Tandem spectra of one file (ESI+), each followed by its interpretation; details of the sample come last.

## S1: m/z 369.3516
Dominant [>30%]: 135.1172 [C10H15+]; 147.1167 [C11H15+]; 161.1325 [C12H17+]; 369.3525 [C27H45+ (precursor)] | Intermediate [5-30%]: 81.0696 [C6H9+]; 95.0852 [C7H11+]; 109.1005 [C8H13+]; 123.1163 [C9H15+]; 133.1011 [C10H13+]; 149.1327 [C11H17+]; 175.1494; 189.1623; 203.1801; 233.2272
Assignment: Tentatively 5-beta-cholestan-3-beta,6-beta-diol, CC(C)CCCC(C)C1CCC2C3CC(O)C4CC(O)CCC4(C)C3CCC12C or a related isomer (C27H48O2, [M+H-2H2O]+). Confidence 0.67. RT 570 s.
Possible structures (probability): Cholesterol, CC(C)CCCC(C)C1CCC2C3CC=C4CC(O)CCC4(C)C3CCC12C as [M+H-H2O]+ (30%); 5-beta-cholestan-3-beta,6-beta-diol, CC(C)CCCC(C)C1CCC2C3CC(O)C4CC(O)CCC4(C)C3CCC12C as [M+H-2H2O]+ (5%); not listed (65%)

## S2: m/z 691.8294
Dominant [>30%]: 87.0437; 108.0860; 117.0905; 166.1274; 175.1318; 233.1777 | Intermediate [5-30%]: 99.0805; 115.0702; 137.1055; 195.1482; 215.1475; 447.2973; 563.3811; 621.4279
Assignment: Small ions: 117.0905 C6H13O2+, 99.0805 C6H11O+, 87.0437 C4H7O2+. RT 552 s.

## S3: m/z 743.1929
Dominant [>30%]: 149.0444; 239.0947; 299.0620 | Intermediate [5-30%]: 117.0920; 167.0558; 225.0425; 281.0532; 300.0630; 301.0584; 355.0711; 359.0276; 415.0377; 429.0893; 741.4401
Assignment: Small ions: 167.0558 C6H7N4O2+, 149.0444 C5H9O5+. RT 540 s.

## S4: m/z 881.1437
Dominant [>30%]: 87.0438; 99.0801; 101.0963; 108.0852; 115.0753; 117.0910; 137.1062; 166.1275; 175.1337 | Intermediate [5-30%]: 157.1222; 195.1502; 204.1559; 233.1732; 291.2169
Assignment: Small ions: 157.1222 C9H17O2+, 117.0910 C6H13O2+, 115.0753 C6H11O2+, 101.0963 C6H13O+, 99.0801 C6H11O+, 87.0438 C4H7O2+. RT 559 s.

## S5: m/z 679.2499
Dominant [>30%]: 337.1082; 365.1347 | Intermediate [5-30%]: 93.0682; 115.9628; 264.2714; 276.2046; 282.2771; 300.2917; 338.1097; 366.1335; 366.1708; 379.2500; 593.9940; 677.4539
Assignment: Formula candidates: C35H39N2O12+ 0.10. RT 536 s.

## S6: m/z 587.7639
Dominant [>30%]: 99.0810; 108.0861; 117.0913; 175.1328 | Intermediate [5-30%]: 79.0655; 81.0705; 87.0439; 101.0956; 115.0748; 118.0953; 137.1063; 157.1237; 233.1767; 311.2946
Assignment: Small ions: 115.0748 C6H11O2+, 101.0956 C6H13O+, 87.0439 C4H7O2+. RT 563 s.

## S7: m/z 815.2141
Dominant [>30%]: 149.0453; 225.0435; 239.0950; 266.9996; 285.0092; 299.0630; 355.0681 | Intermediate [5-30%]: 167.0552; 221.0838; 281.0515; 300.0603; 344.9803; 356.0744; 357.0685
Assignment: Small ions: 149.0453 C6H5N4O+. RT 568 s.

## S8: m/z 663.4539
Dominant [>30%]: 251.0467 [C12H12O4P+]; 327.0773 [C18H16O4P+]; 383.1378; 439.2033 [C26H32O4P+]; 495.2641 [C30H40O4P+]; 607.3909 [C38H56O4P+ loss of C4H8]; 608.3945; 663.4540 [C42H64O4P+ (precursor)] | Intermediate [5-30%]: 233.0378; 328.0825; 380.2582; 440.2182; 496.2703; 551.3304
Assignment: Likely Tris(2,4-di-tert-butylphenyl)phosphate, CC(C)(C)c1ccc(OP(=O)(Oc2ccc(C(C)(C)C)cc2C(C)(C)C)Oc2ccc(C(C)(C)C)cc2C(C)(C)C)c(C(C)(C)C)c1 (C42H63O4P, [M+H]+). Confidence 0.79. RT 548 s.
Possible structures for C42H63O4P [M+H]+ (probability): Tris(2,4-di-tert-butylphenyl)phosphate, CC(C)(C)c1ccc(OP(=O)(Oc2ccc(C(C)(C)C)cc2C(C)(C)C)Oc2ccc(C(C)(C)C)cc2C(C)(C)C)c(C(C)(C)C)c1 (79%); not listed (21%)

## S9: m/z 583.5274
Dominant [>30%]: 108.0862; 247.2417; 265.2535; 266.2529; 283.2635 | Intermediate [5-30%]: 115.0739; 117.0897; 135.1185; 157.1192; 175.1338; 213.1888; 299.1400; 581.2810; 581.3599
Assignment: Ion formula probably C36H71O5+. A better scan would help confirm this. RT 569 s.

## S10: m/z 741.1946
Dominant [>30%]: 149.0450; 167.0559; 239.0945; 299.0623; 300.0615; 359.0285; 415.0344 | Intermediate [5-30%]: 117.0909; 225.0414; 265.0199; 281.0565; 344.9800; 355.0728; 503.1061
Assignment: Likely siloxane background ion. A better scan would help confirm this. Confidence 0.93. RT 539 s.

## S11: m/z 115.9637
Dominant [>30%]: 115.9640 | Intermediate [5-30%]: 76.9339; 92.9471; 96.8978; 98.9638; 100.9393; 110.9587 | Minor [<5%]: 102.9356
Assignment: Likely inorganic or metal-containing ion. Confidence 0.65. RT 541 s.

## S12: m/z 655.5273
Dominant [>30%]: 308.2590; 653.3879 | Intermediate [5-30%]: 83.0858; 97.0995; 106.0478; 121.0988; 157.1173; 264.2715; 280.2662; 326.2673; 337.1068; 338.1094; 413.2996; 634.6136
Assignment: The ion is C37H71N2O7+. A better scan would help confirm this. Some main peaks are unassigned, so the spectrum may be mixed. RT 556 s.

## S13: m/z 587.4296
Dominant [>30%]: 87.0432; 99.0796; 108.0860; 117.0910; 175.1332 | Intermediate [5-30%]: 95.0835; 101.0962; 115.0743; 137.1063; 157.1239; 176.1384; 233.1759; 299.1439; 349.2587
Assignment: Small ions: 117.0910 C6H13O2+, 101.0962 C6H13O+. RT 562 s.

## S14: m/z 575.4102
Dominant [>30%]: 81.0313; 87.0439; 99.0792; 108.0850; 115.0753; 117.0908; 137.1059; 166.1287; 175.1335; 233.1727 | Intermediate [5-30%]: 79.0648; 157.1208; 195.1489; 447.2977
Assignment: Small ions: 117.0908 C6H13O2+, 115.0753 C6H11O2+, 87.0439 C4H7O2+. RT 549 s.

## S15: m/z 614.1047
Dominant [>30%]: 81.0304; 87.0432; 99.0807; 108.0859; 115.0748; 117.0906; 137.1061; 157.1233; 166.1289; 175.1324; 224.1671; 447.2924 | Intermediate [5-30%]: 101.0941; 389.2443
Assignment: Small ions: 117.0906 C6H13O2+, 115.0748 C6H11O2+, 99.0807 C6H11O+. RT 574 s.

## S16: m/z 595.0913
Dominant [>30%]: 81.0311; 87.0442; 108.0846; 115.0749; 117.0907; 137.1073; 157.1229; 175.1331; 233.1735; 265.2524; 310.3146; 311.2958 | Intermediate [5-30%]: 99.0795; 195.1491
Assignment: Small ions: 137.1073 C8H13N2+, 117.0907 C6H13O2+, 115.0749 C6H11O2+, 87.0442 C4H7O2+. RT 564 s.

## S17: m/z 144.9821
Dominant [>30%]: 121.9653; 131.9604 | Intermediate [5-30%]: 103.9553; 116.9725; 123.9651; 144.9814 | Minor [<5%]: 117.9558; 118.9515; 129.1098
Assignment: Likely inorganic or metal-containing ion. Confidence 0.80. RT 567 s.

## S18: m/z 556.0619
Dominant [>30%]: 108.0858; 115.0740; 117.0897; 137.1080; 166.1282 | Intermediate [5-30%]: 87.0447 [C4H7O2+]; 99.0804 [C6H11O+]; 157.1180; 175.1329; 195.1493; 233.1725; 331.2085; 389.2477; 505.3383
Assignment: Ion formula probably C22H18Cl2F6N3O3+. A better scan would help confirm this. Confidence 0.84. RT 535 s.
Possible structures for C22H17Cl2F6N3O3 [M+H]+ (probability): Fluralaner, Cc1cc(C2=NOC(c3cc(Cl)cc(Cl)c3)(C(F)(F)F)C2)ccc1C(=O)NCC(O)=NCC(F)(F)F (19%); not listed (81%)

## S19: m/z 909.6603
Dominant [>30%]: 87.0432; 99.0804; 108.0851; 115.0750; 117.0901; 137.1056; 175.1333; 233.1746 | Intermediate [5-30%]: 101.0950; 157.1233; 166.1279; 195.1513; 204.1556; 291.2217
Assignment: Small ions: 115.0750 C6H11O2+, 99.0804 C6H11O+. RT 571 s.

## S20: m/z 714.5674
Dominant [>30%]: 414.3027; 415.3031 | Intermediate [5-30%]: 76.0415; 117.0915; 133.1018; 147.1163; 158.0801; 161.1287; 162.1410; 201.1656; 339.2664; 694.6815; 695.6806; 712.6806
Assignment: Ion formula probably C44H76NO6+. RT 544 s.

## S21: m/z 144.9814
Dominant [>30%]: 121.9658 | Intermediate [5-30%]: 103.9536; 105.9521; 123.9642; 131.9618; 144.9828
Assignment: Likely inorganic or metal-containing ion. Confidence 0.80. RT 544 s.

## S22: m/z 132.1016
Dominant [>30%]: 86.0958 [C5H12N+ loss of CH2O2] | Intermediate [5-30%]: 76.9306; 84.9923; 87.0990; 88.0018; 97.0083; 98.0060; 106.9384; 107.0109; 118.0250; 121.9679; 126.9690; 132.0995 | Minor [<5%]: 92.9025
Assignment: Tentatively Leucine, CC(C)CC(N)C(=O)O or a related isomer (C6H13NO2, [M+H]+). Class: Carboxylic acids and derivatives. A better scan would help confirm this. Confidence 0.55. RT 542 s.
Possible structures for C6H13NO2 [M+H]+ (probability): Leucine, CC(C)CC(N)C(=O)O (55%); Isoleucine, CCC(C)C(N)C(=O)O (10%); not listed (35%)

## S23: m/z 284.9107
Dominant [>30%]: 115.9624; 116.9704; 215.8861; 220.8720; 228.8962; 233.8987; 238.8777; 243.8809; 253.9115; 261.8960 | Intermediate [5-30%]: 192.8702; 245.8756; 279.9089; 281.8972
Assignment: Likely inorganic or metal-containing ion. Confidence 0.65. RT 572 s.

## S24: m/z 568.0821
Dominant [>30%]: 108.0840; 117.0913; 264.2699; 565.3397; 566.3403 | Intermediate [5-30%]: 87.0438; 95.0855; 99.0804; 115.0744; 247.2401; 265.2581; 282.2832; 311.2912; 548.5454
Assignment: Small ions: 117.0913 C6H13O2+, 99.0804 C6H11O+, 95.0855 C7H11+, 87.0438 C4H7O2+. RT 549 s.

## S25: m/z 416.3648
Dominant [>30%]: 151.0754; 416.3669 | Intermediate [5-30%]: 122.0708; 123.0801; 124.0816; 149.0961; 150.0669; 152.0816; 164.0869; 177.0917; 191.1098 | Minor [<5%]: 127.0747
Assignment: Small ions: 151.0754 C9H11O2+, 149.0961 C10H13O+, 123.0801 C8H11O+, 122.0708 C6H8N3+. RT 560 s.

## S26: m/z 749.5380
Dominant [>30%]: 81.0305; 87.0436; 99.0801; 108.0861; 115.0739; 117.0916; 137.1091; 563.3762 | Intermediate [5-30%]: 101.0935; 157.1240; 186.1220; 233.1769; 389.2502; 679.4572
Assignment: Small ions: 99.0801 C6H11O+, 87.0436 C4H7O2+. RT 565 s.

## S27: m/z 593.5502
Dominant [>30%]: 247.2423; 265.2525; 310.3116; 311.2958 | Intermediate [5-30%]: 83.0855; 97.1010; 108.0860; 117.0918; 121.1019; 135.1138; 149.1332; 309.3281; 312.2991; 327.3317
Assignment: The ion is C38H73O4+. A better scan would help confirm this. RT 556 s.

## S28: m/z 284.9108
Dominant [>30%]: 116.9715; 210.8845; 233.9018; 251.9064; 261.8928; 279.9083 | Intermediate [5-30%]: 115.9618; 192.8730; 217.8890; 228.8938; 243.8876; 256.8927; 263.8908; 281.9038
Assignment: Likely inorganic or metal-containing ion. Confidence 0.65. RT 539 s.

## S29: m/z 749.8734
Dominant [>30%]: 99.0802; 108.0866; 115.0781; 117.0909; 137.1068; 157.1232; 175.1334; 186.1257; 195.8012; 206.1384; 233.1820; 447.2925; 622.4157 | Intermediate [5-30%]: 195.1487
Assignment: Small ions: 137.1068 C8H13N2+, 117.0909 C6H13O2+, 99.0802 C6H11O+. RT 544 s.

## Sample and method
Organism: Homo sapiens
Instrument: maXis
Preparation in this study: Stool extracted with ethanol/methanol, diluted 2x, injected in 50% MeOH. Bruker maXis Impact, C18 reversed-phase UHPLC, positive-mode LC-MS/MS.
Extract: 90% EtOH
Treatment: antibiotic use within <1 month
Material: stool
Clinical group: vaginal birth
Title: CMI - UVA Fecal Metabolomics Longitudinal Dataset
Keywords: CMI, GNPS, Fecal, Metabolomics
